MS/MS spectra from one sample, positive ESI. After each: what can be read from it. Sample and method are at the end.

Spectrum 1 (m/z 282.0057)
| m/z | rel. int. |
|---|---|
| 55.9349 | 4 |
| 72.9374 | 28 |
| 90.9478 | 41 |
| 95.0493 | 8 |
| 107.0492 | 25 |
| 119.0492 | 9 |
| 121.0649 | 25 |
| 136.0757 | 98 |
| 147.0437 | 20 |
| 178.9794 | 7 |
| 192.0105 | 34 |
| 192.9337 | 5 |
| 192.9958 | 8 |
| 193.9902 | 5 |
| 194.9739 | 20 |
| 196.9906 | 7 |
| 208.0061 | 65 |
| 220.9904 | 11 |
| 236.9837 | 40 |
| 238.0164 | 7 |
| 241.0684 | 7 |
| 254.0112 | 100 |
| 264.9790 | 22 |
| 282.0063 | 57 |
Likely iron adduct ion: FeC10H12NO5+. Confidence 0.90. tR 29 s.

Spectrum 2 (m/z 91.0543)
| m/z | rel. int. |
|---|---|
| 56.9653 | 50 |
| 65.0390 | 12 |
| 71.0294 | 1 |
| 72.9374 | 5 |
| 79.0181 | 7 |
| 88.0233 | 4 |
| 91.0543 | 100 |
The ion is C7H7+. May be an in-source fragment. tR 28 s.

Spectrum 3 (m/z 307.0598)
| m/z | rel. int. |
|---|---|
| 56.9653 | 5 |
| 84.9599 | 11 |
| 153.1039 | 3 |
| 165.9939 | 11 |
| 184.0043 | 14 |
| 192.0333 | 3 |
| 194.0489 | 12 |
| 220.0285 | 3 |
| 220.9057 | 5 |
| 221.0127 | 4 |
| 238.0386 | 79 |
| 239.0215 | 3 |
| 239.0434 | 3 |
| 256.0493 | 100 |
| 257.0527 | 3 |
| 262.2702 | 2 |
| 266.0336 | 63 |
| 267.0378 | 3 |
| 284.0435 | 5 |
Formula candidates: C10H15N2O7S+, score 0.11. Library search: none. tR 29 s.

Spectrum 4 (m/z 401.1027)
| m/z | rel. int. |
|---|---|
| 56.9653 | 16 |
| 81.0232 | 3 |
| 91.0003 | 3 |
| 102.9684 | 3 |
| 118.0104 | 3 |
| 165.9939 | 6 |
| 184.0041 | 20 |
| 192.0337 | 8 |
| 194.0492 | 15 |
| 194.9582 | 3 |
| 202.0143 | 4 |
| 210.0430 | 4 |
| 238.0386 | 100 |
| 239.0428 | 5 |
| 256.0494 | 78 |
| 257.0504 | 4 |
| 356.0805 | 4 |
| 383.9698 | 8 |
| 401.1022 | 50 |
Likely iron adduct ion: FeC18H23N3O4+. This scan alone may not settle the call. Confidence 0.75. tR 29 s.

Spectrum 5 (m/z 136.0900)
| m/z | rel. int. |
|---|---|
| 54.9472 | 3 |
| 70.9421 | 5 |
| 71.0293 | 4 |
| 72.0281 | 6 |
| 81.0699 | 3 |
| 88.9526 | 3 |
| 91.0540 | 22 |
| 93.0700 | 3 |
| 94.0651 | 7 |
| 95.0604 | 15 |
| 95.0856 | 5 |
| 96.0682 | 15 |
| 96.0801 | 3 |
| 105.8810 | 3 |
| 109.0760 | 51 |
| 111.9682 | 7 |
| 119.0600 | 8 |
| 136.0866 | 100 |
Formula: undetermined. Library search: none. tR 362 s.

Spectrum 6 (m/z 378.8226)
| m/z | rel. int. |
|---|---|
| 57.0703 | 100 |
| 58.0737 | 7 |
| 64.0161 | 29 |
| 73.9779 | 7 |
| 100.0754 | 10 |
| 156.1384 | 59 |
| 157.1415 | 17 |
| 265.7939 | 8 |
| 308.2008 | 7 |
Formula: undetermined. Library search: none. tR 520 s.

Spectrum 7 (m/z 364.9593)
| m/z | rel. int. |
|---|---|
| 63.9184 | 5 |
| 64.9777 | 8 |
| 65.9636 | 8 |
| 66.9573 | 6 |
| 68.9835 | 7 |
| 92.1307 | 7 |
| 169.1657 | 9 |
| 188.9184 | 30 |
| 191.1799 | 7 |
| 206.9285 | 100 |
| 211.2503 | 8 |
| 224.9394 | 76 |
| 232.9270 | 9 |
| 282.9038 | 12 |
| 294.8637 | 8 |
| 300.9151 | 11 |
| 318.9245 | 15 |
Likely inorganic or metal-containing ion. Confidence 0.80. tR 307 s.

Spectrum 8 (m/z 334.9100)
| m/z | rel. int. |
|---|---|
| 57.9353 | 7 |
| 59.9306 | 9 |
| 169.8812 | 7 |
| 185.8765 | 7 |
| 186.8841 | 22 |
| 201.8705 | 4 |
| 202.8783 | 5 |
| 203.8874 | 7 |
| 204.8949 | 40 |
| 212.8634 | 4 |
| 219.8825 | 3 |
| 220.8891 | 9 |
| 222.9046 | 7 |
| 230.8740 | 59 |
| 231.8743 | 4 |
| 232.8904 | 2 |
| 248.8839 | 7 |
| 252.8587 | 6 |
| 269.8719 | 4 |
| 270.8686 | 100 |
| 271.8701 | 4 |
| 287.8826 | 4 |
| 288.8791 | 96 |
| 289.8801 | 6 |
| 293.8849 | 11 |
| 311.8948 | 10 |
Likely inorganic or metal-containing ion. Confidence 0.80. tR 712 s.

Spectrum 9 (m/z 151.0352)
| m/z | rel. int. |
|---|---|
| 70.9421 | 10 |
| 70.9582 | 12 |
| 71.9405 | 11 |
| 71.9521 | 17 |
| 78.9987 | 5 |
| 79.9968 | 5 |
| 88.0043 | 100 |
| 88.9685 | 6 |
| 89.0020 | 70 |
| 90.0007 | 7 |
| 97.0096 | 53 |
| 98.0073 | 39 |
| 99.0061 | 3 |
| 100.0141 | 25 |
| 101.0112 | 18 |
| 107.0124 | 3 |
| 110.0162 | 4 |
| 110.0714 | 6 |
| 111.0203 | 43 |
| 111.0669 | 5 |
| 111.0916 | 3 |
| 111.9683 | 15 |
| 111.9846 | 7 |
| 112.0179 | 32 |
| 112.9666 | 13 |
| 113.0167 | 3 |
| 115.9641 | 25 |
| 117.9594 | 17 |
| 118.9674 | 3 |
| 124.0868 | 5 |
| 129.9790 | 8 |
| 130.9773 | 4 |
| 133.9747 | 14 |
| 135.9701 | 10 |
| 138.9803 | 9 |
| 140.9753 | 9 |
Formula: undetermined. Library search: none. tR 466 s.

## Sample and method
Source given for the study: food fermentation metagenome
Mass spectrometer: Q Exactive
Preparation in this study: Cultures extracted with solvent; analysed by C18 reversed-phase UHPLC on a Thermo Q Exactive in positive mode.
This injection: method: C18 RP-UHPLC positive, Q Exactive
Study: cheese cultures - Jan 2018
